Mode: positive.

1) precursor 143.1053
85.064;12 [C5H9O+ (C3H6O lost)], 99.042;20, 124.037;14,
125.097;85 [C8H13O+ (H2O lost)], 131.978;12, 143.106;100 [precursor]
Annotation: Tentative composition C8H15O2+. A better scan would help confirm this. Estimated probability 0.81. Observed at 0.9 min.
Chance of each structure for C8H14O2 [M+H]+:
  Cyclohexylacetic acid, O=C(O)CC1CCCCC1: 0.25
  3-propan-2-ylpent-4-enoic acid, C=CC(CC(=O)O)C(C)C: 0.06
  5-hydroxy-3,5-dimethylhex-3-en-2-one, CC(=O)C(C)=CC(C)(C)O: 0.03
  not listed: 0.66

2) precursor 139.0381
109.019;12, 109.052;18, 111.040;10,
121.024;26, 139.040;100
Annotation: Tentative composition C7H7O3+. Observed at 1.0 min.

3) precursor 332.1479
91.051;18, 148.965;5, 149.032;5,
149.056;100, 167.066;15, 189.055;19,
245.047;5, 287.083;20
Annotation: Composition C18H22NO5+; not identified further. A better scan would help confirm this. Some main peaks are unassigned, so the spectrum may be mixed. Observed at 1.1 min.

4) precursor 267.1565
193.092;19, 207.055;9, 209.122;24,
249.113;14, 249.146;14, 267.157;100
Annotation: Tentative composition C15H23O4+. A better scan would help confirm this. Observed at 0.9 min.

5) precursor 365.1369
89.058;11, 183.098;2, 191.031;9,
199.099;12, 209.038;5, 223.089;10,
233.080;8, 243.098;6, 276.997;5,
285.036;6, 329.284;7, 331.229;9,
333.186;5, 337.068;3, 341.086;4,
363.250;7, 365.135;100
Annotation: Tentative composition C20H22NaO5+. This ion alone may not settle the call. Observed at 0.9 min.

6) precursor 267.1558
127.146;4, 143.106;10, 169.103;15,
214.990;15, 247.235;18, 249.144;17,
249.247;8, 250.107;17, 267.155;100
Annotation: Tentative composition C13H24NaO4+. A better scan would help confirm this. Observed at 1.1 min.

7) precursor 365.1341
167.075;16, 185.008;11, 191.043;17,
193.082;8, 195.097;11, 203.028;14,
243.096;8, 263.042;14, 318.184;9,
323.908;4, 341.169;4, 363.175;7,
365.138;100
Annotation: Tentative composition C20H22NaO5+. This ion alone may not settle the call. Observed at 0.9 min.

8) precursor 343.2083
149.089;12, 149.128;12, 163.072;10,
163.085;13, 183.100;100 [C8H16NaO3+ (C8H16O3 lost)], 183.898;5,
184.070;4, 226.194;12, 233.072;8,
303.046;4, 307.208;9, 327.069;11,
331.226;4, 341.153;6, 341.265;7
Annotation: Composition C16H32NaO6+; not identified further. A better scan would help confirm this. Estimated probability 0.95. Observed at 1.1 min.

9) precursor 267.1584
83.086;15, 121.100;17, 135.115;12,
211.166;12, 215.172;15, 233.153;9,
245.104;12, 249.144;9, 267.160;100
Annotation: Tentative composition C15H23O4+. Observed at 1.0 min.

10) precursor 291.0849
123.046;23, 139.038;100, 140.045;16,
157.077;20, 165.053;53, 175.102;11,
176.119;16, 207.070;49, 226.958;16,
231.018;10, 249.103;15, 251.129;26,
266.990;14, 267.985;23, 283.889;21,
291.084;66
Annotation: Ion C15H15O6+, likely [M+H]+ of C15H14O6; structure open. Observed at 0.9 min.

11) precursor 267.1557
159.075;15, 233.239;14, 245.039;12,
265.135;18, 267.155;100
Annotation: Tentative composition C13H24NaO4+. A better scan would help confirm this. Observed at 1.1 min.

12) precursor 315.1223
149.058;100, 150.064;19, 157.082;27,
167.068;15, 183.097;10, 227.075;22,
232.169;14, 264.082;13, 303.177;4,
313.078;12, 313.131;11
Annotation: Tentative composition C18H19O5+. Some main peaks are unassigned, so the spectrum may be mixed. Observed at 0.9 min.

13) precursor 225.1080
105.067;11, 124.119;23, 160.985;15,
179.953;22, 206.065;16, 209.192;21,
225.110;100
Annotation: Tentative composition C10H18NaO4+. A better scan would help confirm this. Observed at 1.0 min.

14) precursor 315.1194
126.100;9, 149.060;100 [C9H9O2+ (C9H10O3 lost)], 179.031;8,
183.102;8 [C10H15O3+ (C8H4O2 lost)], 199.070;3, 217.016;7,
223.134;10, 255.265;8, 256.120;11,
267.025;4, 273.272;8, 295.190;9,
313.082;7
Annotation: Tentatively Diethylene glycol dibenzoate, O=C(OCCOCCOC(=O)c1ccccc1)c1ccccc1 or a related isomer (C18H18O5, [M+H]+). A better scan would help confirm this. Estimated probability 0.53. Observed at 0.9 min.
Chance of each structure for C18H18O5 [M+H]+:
  Diethylene glycol dibenzoate, O=C(OCCOCCOC(=O)c1ccccc1)c1ccccc1: 0.34
  not listed: 0.66

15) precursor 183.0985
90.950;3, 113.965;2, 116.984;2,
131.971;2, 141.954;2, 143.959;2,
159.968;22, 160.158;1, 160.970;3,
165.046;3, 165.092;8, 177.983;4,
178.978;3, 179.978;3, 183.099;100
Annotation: Reads as inorganic or metal-containing ion. A better scan would help confirm this. Estimated probability 0.52. Observed at 0.8 min.

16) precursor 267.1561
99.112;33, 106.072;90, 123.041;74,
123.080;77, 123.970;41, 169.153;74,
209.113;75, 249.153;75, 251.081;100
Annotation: Tentative composition C15H23O4+. A better scan would help confirm this. Observed at 1.2 min.

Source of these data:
Acquired on: maXis
Run details: run type: blank
Dataset: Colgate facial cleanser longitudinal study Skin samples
Keywords: Facial cleanser, skin, temporal
